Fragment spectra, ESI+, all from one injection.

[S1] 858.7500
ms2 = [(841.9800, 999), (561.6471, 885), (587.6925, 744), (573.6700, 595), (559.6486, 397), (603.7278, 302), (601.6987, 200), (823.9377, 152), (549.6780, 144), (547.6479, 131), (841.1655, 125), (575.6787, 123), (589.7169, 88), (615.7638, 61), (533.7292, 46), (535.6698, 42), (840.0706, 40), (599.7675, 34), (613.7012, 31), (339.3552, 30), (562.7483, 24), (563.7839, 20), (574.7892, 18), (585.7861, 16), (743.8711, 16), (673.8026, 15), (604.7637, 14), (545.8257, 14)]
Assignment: Composition C54H100NO6+; not identified further. This scan alone may not settle the call. RT 4183 s.

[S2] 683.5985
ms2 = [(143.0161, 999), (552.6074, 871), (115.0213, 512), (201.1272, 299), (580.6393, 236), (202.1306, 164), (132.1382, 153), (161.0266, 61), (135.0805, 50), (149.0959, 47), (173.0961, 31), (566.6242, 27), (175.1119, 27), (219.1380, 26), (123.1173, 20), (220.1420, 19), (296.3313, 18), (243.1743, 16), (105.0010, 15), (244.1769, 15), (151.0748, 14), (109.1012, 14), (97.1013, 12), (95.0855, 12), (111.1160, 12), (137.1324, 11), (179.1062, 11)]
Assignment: Best ion formula, uncertain: C42H83O4S+. This scan alone may not settle the call. RT 4184 s.
Ranked candidates for C42H82O4S [M+H]+: 34% octadecyl 3-(3-octadecoxy-3-oxopropyl)sulfanylpropanoate, CCCCCCCCCCCCCCCCCCOC(=O)CCSCCC(=O)OCCCCCCCCCCCCCCCCCC; 66% something else
Peaks: 115.0213: C5H7OS+; 135.0805: C9H11O+; 143.0161: C6H7O2S+; 149.0959: C10H13O+; 161.0266: C6H9O3S+; 201.1272: C14H17O+

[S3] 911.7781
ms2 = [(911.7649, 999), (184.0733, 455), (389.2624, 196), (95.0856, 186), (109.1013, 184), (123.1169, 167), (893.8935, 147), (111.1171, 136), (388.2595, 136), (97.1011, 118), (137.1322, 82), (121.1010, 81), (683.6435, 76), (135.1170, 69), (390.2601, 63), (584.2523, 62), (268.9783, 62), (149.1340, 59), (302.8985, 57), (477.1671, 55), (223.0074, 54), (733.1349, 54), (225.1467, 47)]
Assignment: By mass alone: 137.1322 C10H17+, 135.1170 C10H15+, 123.1169 C9H15+, 121.1010 C9H13+, 111.1171 C8H15+, 109.1013 C8H13+, 97.1011 C7H13+, 95.0856 C7H11+. RT 4184 s.

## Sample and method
Organism: Homo sapiens
Instrument: LTQ Orbitrap Velos
Study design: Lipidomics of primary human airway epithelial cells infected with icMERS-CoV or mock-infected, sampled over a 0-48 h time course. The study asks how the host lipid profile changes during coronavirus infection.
This injection: material: primary human airway epithelial cells; time: 48 h; method: lipidomics LC-MS/MS positive mode, HSS T3 column, LTQ Orbitrap Velos; treatment: icMERS-CoV infection
Study: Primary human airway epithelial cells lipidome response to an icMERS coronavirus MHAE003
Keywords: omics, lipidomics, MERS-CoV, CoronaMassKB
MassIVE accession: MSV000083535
